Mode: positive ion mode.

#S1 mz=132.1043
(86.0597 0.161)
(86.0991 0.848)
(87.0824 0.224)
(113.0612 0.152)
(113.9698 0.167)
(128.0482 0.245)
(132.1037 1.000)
Best ion formula, uncertain: C6H14NO2+. This scan alone may not settle the call. Elutes at 2.1 min.

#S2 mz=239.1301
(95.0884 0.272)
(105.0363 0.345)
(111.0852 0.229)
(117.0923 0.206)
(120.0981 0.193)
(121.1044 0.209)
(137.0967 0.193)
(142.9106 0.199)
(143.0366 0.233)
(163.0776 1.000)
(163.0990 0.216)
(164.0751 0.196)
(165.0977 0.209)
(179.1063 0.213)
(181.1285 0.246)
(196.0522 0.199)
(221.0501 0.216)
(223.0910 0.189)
Best ion formula, uncertain: C13H19O4+. Much of the strong signal is not assigned to this ion. Elutes at 2.1 min.

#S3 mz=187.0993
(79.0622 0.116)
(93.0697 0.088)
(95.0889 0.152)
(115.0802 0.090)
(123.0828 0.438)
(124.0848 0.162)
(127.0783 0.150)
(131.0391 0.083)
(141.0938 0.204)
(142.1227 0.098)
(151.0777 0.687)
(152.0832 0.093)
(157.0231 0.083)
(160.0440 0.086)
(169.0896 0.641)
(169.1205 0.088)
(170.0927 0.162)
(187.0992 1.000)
Composition C9H15O4+; not identified further. This scan alone may not settle the call. Elutes at 2.2 min.

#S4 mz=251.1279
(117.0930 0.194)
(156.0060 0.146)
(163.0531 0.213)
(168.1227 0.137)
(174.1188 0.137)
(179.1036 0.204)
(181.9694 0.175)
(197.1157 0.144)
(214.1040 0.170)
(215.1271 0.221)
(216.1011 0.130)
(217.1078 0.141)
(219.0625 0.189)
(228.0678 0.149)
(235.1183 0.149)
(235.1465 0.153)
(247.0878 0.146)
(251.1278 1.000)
Best ion formula, uncertain: C12H20NaO4+. Another ion of the same compound would help confirm this. Much of the strong signal is not assigned to this ion. Elutes at 2.2 min.

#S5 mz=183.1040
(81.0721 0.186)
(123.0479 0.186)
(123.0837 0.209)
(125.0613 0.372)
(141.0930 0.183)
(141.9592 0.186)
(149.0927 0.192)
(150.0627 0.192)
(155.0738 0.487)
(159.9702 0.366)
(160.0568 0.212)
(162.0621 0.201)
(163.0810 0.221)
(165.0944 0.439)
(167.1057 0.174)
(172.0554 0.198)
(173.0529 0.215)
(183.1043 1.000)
Composition C10H15O3+; not identified further. This scan alone may not settle the call. Much of the strong signal is not assigned to this ion. Elutes at 2.2 min.

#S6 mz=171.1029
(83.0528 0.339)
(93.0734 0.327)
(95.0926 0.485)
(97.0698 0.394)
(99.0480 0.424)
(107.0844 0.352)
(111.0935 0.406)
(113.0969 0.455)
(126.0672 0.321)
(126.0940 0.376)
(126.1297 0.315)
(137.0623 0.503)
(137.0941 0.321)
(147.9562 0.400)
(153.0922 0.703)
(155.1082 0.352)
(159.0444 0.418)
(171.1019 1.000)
Ion C9H15O3+, likely [M+H]+ of C9H14O3; structure open. Elutes at 2.2 min.

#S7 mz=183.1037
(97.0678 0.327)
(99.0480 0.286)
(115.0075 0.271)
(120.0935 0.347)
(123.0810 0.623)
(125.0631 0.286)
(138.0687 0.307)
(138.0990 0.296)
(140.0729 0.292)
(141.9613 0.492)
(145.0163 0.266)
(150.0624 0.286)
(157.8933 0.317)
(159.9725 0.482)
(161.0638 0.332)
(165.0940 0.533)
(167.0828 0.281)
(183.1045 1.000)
Best ion formula, uncertain: C10H15O3+. Much of the strong signal is not assigned to this ion. Elutes at 2.2 min.

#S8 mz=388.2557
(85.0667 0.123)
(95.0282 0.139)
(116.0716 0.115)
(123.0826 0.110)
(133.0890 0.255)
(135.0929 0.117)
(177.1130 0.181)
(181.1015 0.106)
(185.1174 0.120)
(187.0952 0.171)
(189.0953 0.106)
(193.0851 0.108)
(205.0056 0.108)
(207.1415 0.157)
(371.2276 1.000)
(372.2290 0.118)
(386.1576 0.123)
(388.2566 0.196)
Best ion formula, uncertain: C16H38NO9+. This scan alone may not settle the call. Elutes at 2.3 min.
Fragment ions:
388.2566 = precursor
371.2276 = C16H35O9+ (loss of NH3)
207.1415 = C13H19O2+ (loss of C3H19NO7)
185.1174 = C10H17O3+
181.1015 = C14H13+
177.1130 = C8H17O4+
123.0826 = C8H11O+
85.0667 = C5H9O+

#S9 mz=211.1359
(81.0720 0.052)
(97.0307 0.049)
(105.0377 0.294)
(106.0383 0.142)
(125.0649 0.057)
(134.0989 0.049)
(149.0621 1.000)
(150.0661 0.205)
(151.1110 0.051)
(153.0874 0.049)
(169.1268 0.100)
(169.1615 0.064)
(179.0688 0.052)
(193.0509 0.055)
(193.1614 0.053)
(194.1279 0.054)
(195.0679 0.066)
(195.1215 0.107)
Ion C12H19O3+, likely [M+H]+ of C12H18O3; structure open. This scan alone may not settle the call. Elutes at 2.3 min.
Fragment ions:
149.0621 = C9H9O2+ (loss of C3H10O)
97.0307 = C5H5O2+ (loss of C7H14O)
81.0720 = C6H9+ (loss of C6H10O3)
Candidates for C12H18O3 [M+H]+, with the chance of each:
CC(=O)C=CC1C2(C)CC(O)CC1(C)O2 0.10
other 0.90

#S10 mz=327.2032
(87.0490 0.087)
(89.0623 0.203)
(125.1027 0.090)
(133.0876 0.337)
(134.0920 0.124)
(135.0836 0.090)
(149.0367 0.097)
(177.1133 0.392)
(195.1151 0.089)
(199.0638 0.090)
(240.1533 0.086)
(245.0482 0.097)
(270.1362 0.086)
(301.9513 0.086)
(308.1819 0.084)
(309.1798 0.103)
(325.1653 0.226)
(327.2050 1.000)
[M+H]+ of C14H30O8; best candidate, uncertain: heptaethylene glycol, OCCOCCOCCOCCOCCOCCOCCO. Elutes at 2.3 min.

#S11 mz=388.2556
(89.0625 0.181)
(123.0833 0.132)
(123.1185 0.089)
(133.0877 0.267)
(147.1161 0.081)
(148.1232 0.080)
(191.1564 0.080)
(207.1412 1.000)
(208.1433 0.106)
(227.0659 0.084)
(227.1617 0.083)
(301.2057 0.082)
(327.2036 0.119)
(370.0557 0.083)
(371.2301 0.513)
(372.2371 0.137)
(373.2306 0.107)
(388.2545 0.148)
Likely Octaethylene glycol, OCCOCCOCCOCCOCCOCCOCCOCCO (C16H34O9, [M+NH4]+). This scan alone may not settle the call. Elutes at 2.3 min.
Fragment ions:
388.2545 = precursor
371.2301 = C16H35O9+ (loss of NH3)
327.2036 = C14H31O8+ (piece *OCCOCCOCCOCCOCCOCCOCCO)
207.1412 = C13H19O2+ (loss of C3H19NO7)
133.0877 = C6H13O3+ (piece *CCOCCOCCO)
123.1185 = C9H15+
Candidates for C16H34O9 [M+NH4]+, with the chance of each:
Octaethylene glycol, OCCOCCOCCOCCOCCOCCOCCOCCO 0.83
other 0.17

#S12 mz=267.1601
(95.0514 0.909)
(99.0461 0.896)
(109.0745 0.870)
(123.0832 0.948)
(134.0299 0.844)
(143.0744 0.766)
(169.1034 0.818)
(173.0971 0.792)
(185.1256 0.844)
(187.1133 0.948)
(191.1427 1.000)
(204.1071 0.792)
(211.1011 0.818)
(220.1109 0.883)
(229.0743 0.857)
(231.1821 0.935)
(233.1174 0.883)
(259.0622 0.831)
Composition C15H23O4+; not identified further. Elutes at 2.3 min.

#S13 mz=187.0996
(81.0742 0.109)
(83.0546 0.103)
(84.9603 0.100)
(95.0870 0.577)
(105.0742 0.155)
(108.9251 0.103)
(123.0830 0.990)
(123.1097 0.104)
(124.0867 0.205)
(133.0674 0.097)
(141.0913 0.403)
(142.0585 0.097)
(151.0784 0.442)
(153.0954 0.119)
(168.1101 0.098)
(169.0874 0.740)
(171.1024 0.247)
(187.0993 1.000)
Ion C9H15O4+, likely [M+H]+ of C9H14O4; structure open. This scan alone may not settle the call. Elutes at 2.3 min.
Fragment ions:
187.0993 = precursor
169.0874 = C9H13O3+ (loss of H2O)
141.0913 = C8H13O2+ (loss of CH2O2)
133.0674 = C9H9O+ (loss of 3 H2O)
123.0830 = C8H11O+ (loss of CH2O2 + H2O)
95.0870 = C7H11+ (loss of C2H4O4)

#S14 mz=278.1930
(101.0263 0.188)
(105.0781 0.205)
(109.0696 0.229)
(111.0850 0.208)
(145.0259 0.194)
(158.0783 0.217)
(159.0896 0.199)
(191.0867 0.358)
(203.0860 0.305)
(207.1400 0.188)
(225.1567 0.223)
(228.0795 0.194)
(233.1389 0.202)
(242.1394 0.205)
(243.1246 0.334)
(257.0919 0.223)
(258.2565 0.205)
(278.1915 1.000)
Best ion formula, uncertain: C20H24N+. Much of the strong signal is not assigned to this ion. Elutes at 2.3 min.

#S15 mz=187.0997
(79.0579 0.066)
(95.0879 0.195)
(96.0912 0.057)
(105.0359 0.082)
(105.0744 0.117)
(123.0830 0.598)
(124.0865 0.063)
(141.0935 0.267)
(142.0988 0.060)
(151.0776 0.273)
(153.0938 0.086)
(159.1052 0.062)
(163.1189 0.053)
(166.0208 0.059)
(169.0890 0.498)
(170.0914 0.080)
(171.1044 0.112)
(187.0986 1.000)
Ion C9H15O4+, likely [M+H]+ of C9H14O4; structure open. Elutes at 2.3 min.
Fragment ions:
187.0986 = precursor
169.0890 = C9H13O3+ (loss of H2O)
151.0776 = C9H11O2+ (loss of 2 H2O)
141.0935 = C8H13O2+ (loss of CH2O2)
123.0830 = C8H11O+ (loss of CH2O2 + H2O)
105.0359 = C7H5O+ (loss of C2H10O3)
95.0879 = C7H11+ (loss of C2H4O4)

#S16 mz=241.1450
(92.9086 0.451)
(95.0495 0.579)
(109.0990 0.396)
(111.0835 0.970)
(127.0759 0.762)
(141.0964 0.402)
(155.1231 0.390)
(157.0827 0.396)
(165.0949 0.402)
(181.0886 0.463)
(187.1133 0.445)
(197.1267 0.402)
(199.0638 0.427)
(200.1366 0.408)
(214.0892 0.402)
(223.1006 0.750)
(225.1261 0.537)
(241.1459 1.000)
Best ion formula, uncertain: C13H21O4+. This scan alone may not settle the call. Much of the strong signal is not assigned to this ion. Elutes at 2.3 min.

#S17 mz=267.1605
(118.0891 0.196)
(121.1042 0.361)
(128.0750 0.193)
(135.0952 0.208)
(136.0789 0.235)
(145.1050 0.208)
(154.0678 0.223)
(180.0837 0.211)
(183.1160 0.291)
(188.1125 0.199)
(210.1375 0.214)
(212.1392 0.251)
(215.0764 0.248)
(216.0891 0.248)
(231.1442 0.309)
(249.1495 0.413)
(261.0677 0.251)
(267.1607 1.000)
Best ion formula, uncertain: C15H23O4+. Much of the strong signal is not assigned to this ion. Elutes at 2.3 min.

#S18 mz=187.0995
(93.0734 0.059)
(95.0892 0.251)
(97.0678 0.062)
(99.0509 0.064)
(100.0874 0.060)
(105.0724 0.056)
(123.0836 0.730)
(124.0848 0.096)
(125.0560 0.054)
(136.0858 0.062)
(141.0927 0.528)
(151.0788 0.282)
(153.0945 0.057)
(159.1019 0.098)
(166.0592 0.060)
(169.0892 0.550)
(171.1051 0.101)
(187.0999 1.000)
Composition C9H15O4+; not identified further. This scan alone may not settle the call. Elutes at 2.3 min.

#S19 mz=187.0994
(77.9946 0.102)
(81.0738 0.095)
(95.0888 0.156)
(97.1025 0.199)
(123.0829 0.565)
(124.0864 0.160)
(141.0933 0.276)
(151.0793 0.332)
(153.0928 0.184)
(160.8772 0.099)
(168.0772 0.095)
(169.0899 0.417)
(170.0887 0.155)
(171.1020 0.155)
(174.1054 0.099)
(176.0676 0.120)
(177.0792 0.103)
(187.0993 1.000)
Composition C9H15O4+; not identified further. This scan alone may not settle the call. Elutes at 2.4 min.

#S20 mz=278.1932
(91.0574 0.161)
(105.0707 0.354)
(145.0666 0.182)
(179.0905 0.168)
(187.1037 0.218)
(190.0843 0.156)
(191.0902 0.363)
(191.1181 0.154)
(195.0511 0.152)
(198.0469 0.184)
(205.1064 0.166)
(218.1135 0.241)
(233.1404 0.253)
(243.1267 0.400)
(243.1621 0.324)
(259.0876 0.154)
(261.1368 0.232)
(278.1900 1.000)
Best ion formula, uncertain: C20H24N+. This scan alone may not settle the call. Much of the strong signal is not assigned to this ion. Elutes at 2.4 min.

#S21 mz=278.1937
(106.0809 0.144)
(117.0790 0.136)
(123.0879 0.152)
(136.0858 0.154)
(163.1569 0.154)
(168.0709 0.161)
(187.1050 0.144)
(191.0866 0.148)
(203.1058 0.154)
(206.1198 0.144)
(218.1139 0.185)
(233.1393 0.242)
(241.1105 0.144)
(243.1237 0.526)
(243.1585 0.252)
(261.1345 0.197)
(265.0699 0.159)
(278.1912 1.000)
Best ion formula, uncertain: C20H24N+. This scan alone may not settle the call. Much of the strong signal is not assigned to this ion. Elutes at 2.4 min.

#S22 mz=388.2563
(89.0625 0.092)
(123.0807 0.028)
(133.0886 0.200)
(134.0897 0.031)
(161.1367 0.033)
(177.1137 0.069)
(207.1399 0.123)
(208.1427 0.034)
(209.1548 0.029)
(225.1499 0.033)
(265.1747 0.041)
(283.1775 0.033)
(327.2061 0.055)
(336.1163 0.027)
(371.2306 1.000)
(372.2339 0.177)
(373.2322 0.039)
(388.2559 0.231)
Likely Octaethylene glycol, OCCOCCOCCOCCOCCOCCOCCOCCO (C16H34O9, [M+NH4]+). Class: Organooxygen compounds. Elutes at 2.4 min.
Fragment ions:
388.2559 = precursor
371.2306 = C16H35O9+ (loss of NH3)
327.2061 = C14H31O8+ (piece *OCCOCCOCCOCCOCCOCCOCCO)
207.1399 = C13H19O2+ (loss of C3H19NO7)
177.1137 = C8H17O4+ (piece *CCOCCOCCOCCO)
133.0886 = C6H13O3+ (piece *CCOCCOCCO)
Candidates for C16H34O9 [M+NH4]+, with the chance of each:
Octaethylene glycol, OCCOCCOCCOCCOCCOCCOCCOCCO 0.86
other 0.14

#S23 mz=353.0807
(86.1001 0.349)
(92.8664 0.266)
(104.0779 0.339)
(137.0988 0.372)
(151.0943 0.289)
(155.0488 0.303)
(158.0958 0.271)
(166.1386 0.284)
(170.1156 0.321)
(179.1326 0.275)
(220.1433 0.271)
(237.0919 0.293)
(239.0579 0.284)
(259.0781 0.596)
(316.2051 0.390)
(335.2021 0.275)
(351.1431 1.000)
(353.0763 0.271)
Fragments with one fitting formula: 137.0988 C9H13O+. Elutes at 2.4 min.

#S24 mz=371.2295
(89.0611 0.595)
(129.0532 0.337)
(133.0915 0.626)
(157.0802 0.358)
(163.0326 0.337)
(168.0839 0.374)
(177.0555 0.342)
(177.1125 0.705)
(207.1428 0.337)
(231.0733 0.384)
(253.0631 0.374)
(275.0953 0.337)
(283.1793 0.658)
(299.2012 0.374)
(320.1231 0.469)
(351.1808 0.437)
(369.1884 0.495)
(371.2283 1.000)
Best ion formula, uncertain: C16H35O9+. This scan alone may not settle the call. Much of the strong signal is not assigned to this ion. Elutes at 2.4 min.

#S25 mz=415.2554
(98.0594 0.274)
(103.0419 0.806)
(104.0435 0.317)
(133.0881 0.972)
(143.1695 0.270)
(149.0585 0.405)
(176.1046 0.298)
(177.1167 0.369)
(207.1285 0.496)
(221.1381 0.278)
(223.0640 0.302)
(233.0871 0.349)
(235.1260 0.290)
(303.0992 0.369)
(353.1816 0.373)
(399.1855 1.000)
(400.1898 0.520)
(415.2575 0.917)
Best ion formula, uncertain: C18H39O10+. This scan alone may not settle the call. Much of the strong signal is not assigned to this ion. Elutes at 2.5 min.

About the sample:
Species: Homo sapiens
MS platform: maXis
Preparation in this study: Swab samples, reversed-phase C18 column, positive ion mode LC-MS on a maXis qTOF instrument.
Method: C18 column, positive mode, maXis
Material: skin swab, foot
Project: Surferbiome Morocco
